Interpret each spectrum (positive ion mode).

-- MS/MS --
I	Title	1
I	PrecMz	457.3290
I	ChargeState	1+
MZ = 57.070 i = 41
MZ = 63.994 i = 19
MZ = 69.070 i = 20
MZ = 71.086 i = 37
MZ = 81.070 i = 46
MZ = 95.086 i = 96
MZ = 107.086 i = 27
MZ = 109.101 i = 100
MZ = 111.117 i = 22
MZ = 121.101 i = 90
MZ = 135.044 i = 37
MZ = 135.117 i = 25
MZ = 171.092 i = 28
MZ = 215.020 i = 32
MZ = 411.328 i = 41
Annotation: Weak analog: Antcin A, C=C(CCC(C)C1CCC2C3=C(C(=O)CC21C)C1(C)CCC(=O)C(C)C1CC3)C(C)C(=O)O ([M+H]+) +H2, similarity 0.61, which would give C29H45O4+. Fragments with one fitting formula: 171.092 C11H11N2+, 135.117 C10H15+, 121.101 C9H13+, 111.117 C8H15+, 109.101 C8H13+, 107.086 C8H11+, 95.086 C7H11+, 81.070 C6H9+, 71.086 C5H11+, 69.070 C5H9+, 57.070 C4H9+. RT 457 s.

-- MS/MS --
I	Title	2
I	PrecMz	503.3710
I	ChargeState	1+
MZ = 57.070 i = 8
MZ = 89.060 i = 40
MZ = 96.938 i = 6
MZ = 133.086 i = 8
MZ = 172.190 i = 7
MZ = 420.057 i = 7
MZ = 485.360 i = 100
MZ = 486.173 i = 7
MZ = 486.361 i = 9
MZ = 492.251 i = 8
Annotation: Ion C29H52NaO5+, likely [M+Na]+ of C29H52O5; structure open. (p = 0.77). RT 455 s.
Assigned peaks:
57.070 C4H9+
485.360 C29H50NaO4+

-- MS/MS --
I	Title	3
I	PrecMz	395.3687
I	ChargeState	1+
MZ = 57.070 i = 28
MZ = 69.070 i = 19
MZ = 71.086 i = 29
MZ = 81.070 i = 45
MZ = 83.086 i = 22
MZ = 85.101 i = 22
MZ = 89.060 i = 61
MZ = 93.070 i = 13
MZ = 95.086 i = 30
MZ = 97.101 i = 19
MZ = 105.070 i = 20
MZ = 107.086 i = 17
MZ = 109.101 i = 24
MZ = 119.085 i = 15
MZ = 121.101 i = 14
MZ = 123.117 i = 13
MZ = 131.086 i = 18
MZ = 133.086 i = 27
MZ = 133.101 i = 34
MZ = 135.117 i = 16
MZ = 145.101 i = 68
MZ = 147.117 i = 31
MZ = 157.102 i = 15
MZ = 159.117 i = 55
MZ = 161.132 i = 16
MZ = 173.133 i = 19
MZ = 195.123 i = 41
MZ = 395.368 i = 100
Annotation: Ion C29H47+, likely [M+H-2H2O]+ of C29H50O2; structure open. Likely class: Steroids and steroid derivatives. (p = 0.85). RT 455 s.
Assigned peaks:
57.070 C4H9+
69.070 C5H9+
71.086 C5H11+
81.070 C6H9+
83.086 C6H11+
85.101 C6H13+
93.070 C7H9+
95.086 C7H11+
97.101 C7H13+
105.070 C8H9+
107.086 C8H11+
109.101 C8H13+
119.085 C9H11+
121.101 C9H13+
123.117 C9H15+
131.086 C10H11+
133.101 C10H13+
135.117 C10H15+
145.101 C11H13+
147.117 C11H15+
157.102 C12H13+
159.117 C12H15+
161.132 C12H17+
173.133 C13H17+
395.368 C29H47+ (precursor)

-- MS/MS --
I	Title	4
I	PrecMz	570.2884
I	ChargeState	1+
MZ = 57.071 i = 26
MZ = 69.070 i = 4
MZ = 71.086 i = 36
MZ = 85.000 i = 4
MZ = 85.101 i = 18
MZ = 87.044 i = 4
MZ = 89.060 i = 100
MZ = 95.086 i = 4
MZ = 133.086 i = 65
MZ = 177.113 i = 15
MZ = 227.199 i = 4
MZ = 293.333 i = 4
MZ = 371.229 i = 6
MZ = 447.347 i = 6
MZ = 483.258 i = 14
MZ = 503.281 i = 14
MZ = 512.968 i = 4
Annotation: Ranked ion formulas (unconfirmed): C26H45NNaO11+, score 0.42. Fragments with one fitting formula: 133.086 C6H13O3+, 89.060 C4H9O2+, 85.101 C6H13+, 71.086 C5H11+, 57.071 C4H9+. RT 456 s.

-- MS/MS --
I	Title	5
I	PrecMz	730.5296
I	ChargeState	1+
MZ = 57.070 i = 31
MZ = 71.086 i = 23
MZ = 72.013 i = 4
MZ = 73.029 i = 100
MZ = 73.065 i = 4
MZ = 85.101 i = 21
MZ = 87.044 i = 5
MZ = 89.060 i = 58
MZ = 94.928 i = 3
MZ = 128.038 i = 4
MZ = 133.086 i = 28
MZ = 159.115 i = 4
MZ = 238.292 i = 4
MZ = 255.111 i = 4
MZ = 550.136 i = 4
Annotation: Tentative composition C36H76NO13+. The call may need more than this one scan. (p = 0.55). RT 457 s.
Assigned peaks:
57.070 C4H9+
71.086 C5H11+
73.029 C3H5O2+
73.065 C4H9O+
85.101 C6H13+
87.044 C4H7O2+
89.060 C4H9O2+
133.086 C6H13O3+

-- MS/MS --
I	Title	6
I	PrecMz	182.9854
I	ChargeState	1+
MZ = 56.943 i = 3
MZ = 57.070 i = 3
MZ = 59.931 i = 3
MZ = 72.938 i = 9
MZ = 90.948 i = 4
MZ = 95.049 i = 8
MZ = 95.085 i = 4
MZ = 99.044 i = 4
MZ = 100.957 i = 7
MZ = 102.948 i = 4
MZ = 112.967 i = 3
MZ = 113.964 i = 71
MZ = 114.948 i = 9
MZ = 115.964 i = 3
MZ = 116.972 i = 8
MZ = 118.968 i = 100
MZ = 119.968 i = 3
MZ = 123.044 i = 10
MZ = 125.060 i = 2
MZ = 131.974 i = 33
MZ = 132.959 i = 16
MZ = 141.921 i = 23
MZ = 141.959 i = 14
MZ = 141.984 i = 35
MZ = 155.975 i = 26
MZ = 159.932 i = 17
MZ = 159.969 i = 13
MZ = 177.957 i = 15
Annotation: Likely inorganic or metal-containing ion. (p = 0.80). RT 461 s.

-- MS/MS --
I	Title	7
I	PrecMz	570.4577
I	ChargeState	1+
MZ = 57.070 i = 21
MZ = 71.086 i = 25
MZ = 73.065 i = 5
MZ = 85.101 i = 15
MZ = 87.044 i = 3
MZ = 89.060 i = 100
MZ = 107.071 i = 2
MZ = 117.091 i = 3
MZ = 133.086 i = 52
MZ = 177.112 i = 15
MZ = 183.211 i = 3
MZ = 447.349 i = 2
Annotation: [M+NH4]+ of C29H60O9; a weak lead is CCCCCCCCCCCCCOCCOCCOCCOCCOCCOCCOCCOCCO or something close to it. Likely class: Organooxygen compounds. (p = 0.52). RT 452 s.
Assigned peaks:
57.070 C4H9+
71.086 C5H11+
73.065 C4H9O+
85.101 C6H13+
89.060 C4H9O2+
133.086 C6H13O3+
177.112 C8H17O4+
Candidates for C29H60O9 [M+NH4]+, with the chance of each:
41% CCCCCCCCCCCCCOCCOCCOCCOCCOCCOCCOCCOCCO
10% CC(C)CCCCCCCCCCOCCOCCOCCOCCOCCOCCOCCOCCO
49% something else

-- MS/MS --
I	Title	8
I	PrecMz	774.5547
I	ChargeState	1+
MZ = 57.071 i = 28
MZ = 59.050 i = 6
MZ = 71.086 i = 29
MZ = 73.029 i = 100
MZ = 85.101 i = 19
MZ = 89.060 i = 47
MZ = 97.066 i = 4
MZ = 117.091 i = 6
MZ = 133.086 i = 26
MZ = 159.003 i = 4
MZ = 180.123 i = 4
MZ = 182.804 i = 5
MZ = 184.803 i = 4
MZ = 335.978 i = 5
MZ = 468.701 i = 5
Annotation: Tentative composition C38H80NO14+. (p = 0.54). RT 456 s.
Assigned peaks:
57.071 C4H9+
59.050 C3H7O+
71.086 C5H11+
73.029 C3H5O2+
85.101 C6H13+
89.060 C4H9O2+
117.091 C6H13O2+
133.086 C6H13O3+
180.123 C7H18NO4+
Candidates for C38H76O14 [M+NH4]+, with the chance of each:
8% CCCCCCCCCCCCCOCCOCCOCCOCCOCCOCCOCCOCCOCCOCCOCCOCCOC=O (in silico)
4% CCCCCCCCCCCCCOCCOCCOCCOCCOCCOCCOCCOCCOCCOCCOCCOCCC(=O)O
88% something else

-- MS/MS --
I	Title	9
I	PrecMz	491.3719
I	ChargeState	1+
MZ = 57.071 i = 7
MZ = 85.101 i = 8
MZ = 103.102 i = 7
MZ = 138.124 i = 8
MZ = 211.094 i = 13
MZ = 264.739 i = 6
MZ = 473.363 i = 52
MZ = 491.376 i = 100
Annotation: Tentative composition C30H51O5+. (p = 0.75). RT 461 s.
Assigned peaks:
57.071 C4H9+
85.101 C6H13+
473.363 C30H49O4+
491.376 C30H51O5+ (precursor)
Candidates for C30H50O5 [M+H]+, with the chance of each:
12% 1-(3-dodecanoyl-2,4,6-trihydroxyphenyl)dodecan-1-one, CCCCCCCCCCCC(=O)c1c(O)cc(O)c(C(=O)CCCCCCCCCCC)c1O
88% something else

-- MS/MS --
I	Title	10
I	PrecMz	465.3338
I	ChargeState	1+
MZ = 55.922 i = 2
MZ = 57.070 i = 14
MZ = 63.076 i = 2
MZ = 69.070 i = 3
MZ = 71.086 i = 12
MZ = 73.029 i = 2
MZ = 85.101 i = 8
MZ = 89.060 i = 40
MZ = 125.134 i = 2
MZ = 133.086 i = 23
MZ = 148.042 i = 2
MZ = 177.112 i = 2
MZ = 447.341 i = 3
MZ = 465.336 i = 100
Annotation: Ion C29H46NaO3+, likely [M+Na]+ of C29H46O3; structure open. A better scan would help confirm this. (p = 0.71). RT 463 s.
Assigned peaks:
57.070 C4H9+
69.070 C5H9+
71.086 C5H11+
73.029 C3H5O2+
85.101 C6H13+
465.336 C29H46NaO3+ (precursor)
Candidates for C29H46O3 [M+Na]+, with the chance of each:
6% Testosterone decanoate, CCCCCCCCCC(=O)OC1CCC2C3CCC4=CC(=O)CCC4(C)C3CCC12C
3% CC(=O)Oc1cc(C)c2c(c1)C=CC(C)(CCCC(C)CCCC(C)CCCC(C)C)O2
3% Nandrolone undecanoate, CCCCCCCCCCC(=O)OC1CCC2C3CCC4=CC(=O)CCC4C3CCC12C
88% something else

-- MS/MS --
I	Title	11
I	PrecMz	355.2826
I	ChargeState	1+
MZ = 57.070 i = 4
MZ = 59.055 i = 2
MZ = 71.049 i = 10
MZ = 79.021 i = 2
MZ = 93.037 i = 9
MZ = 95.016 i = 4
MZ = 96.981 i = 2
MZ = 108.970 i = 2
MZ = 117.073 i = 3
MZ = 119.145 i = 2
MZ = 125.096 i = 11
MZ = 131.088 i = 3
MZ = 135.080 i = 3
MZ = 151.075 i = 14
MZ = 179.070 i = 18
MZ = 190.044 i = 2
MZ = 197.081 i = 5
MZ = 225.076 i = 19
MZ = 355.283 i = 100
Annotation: Tentative composition C21H39O4+. A better scan would help confirm this. RT 460 s.

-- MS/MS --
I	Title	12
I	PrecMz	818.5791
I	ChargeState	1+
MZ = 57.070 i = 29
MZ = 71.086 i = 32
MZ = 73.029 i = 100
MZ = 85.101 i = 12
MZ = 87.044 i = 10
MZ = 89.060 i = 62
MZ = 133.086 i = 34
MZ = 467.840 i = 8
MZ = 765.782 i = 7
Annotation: Tentative composition C40H84NO15+. (p = 0.69). RT 461 s.
Assigned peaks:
57.070 C4H9+
71.086 C5H11+
73.029 C3H5O2+
85.101 C6H13+
87.044 C4H7O2+
89.060 C4H9O2+
133.086 C6H13O3+
Candidates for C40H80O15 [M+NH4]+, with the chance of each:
6% CCCCCCCCCCCCOCCOCCOCCOCCOCCOCCOCCOCCOCCOCCOCCOCCOCCC(=O)OC
4% CCCCCCCCCCCCCOCCOCCOCCOCCOCCOCCOCCOCCOCCOCCOCCOCCOCCC(=O)O
90% something else

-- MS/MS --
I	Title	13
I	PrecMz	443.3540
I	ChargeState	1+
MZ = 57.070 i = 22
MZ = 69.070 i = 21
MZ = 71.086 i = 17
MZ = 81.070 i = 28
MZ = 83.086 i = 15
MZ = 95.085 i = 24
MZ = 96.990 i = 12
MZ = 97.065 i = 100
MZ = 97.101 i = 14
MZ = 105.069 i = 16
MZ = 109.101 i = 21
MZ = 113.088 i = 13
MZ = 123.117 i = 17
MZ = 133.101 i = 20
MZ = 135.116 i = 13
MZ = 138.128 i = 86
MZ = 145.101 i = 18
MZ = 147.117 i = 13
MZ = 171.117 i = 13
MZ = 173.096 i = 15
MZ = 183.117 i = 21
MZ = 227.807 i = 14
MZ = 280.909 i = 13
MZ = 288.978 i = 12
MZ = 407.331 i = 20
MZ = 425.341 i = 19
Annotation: Fragments with one fitting formula: 171.117 C13H15+, 147.117 C11H15+, 138.128 C9H16N+, 135.116 C10H15+, 133.101 C10H13+, 123.117 C9H15+, 109.101 C8H13+, 105.069 C8H9+, 97.101 C7H13+, 97.065 C6H9O+, 95.085 C7H11+, 83.086 C6H11+, 81.070 C6H9+, 71.086 C5H11+, 69.070 C5H9+, 57.070 C4H9+. RT 461 s.

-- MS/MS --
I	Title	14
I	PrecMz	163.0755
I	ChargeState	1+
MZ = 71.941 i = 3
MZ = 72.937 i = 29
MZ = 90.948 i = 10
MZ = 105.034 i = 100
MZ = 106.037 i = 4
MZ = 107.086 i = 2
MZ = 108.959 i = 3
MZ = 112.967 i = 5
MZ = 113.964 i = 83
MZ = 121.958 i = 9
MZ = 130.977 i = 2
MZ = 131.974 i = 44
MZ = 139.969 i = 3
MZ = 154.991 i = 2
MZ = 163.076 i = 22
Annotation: The ion is C10H11O2+. Some main peaks are unassigned, so the spectrum may be mixed. RT 458 s.

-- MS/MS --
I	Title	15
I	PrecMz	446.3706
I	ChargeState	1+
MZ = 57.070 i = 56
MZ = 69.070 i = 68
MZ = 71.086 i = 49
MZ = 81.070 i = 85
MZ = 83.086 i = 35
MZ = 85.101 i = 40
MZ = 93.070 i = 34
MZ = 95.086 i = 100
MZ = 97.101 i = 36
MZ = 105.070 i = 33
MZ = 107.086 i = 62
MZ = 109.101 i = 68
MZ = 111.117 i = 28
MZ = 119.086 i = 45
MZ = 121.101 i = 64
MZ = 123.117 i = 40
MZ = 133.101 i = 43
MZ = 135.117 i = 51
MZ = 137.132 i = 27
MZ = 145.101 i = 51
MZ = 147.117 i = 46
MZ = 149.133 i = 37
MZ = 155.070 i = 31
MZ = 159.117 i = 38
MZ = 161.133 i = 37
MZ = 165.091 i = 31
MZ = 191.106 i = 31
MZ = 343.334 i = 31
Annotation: Tentative composition C29H49O3+. The selected precursor is its M+1 isotope peak. (p = 0.85). RT 453 s.

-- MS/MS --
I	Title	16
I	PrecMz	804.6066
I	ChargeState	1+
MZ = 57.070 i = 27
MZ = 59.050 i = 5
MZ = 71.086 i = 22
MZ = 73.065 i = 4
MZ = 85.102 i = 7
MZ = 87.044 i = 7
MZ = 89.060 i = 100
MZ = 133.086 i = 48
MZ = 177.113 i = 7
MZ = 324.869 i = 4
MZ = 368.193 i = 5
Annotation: Ion C40H86NO14+, likely [M+NH4]+ of C40H82O14; structure open. A better scan would help confirm this. (p = 0.79). RT 462 s.
Assigned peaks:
57.070 C4H9+
59.050 C3H7O+
71.086 C5H11+
73.065 C4H9O+
85.102 C6H13+
87.044 C4H7O2+
89.060 C4H9O2+
133.086 C6H13O3+
177.113 C8H17O4+
368.193 C15H30NO9+
Candidates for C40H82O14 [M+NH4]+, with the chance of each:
37% CCCCCCCCCCCCCCOCCOCCOCCOCCOCCOCCOCCOCCOCCOCCOCCOCCOCCO
63% something else

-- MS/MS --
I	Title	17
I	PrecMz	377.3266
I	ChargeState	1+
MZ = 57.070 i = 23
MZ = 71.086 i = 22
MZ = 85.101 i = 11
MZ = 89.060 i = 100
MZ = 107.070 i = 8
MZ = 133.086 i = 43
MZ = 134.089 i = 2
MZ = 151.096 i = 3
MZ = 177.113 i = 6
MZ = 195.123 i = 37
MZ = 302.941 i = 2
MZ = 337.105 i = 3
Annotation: [M+H]+ of C21H44O5; a weak lead is 2-[2-[2-(2-tridecoxyethoxy)ethoxy]ethoxy]ethanol, CCCCCCCCCCCCCOCCOCCOCCOCCO or something close to it. Likely class: Organooxygen compounds. (p = 0.58). RT 457 s.
Assigned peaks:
57.070 C4H9+
71.086 C5H11+
85.101 C6H13+
107.070 C4H11O3+
195.123 C8H19O5+
Candidates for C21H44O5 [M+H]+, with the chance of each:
58% 2-[2-[2-(2-tridecoxyethoxy)ethoxy]ethoxy]ethanol, CCCCCCCCCCCCCOCCOCCOCCOCCO
42% something else

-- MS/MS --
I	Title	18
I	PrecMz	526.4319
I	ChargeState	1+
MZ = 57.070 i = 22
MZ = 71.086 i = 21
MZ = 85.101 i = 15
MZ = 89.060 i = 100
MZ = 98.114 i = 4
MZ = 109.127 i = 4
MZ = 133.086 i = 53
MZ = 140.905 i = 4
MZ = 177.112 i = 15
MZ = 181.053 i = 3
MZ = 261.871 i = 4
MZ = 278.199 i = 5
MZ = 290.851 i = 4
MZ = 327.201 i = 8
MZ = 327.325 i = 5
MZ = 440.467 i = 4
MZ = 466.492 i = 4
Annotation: [M+NH4]+ of C27H56O8; a weak lead is CCCCCCCCCCCCCOCCOCCOCCOCCOCCOCCOCCO or something close to it. Likely class: Organooxygen compounds. (p = 0.69). RT 459 s.
Assigned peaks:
57.070 C4H9+
71.086 C5H11+
85.101 C6H13+
327.201 C14H31O8+
Candidates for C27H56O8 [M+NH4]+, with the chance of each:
69% CCCCCCCCCCCCCOCCOCCOCCOCCOCCOCCOCCO
4% CC(C)CCCCCCCCCCOCCOCCOCCOCCOCCOCCOCCO
27% something else

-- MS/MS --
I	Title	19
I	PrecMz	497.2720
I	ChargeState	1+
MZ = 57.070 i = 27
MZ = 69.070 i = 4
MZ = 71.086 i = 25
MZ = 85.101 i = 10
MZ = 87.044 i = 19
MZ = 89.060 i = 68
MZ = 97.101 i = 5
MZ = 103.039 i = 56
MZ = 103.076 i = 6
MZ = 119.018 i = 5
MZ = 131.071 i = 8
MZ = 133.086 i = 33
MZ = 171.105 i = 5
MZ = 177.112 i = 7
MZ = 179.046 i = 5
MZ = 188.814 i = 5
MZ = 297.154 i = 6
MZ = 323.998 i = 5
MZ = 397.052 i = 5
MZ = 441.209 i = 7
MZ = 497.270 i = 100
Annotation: Ion C24H42NaO9+, likely [M+Na]+ of C24H42O9; structure open. A better scan would help confirm this. (p = 0.86). RT 453 s.
Assigned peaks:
57.070 C4H9+
69.070 C5H9+
71.086 C5H11+
85.101 C6H13+
87.044 C4H7O2+
89.060 C4H9O2+
97.101 C7H13+
103.039 C4H7O3+
103.076 C5H11O2+
131.071 C6H11O3+
133.086 C6H13O3+
177.112 C8H17O4+
297.154 C12H25O8+
441.209 C20H34NaO9+
497.270 C24H42NaO9+ (precursor)

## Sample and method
Acquired on: Q Exactive
Run type: blank
Method: C18 RP-UHPLC Q Exactive positive
Data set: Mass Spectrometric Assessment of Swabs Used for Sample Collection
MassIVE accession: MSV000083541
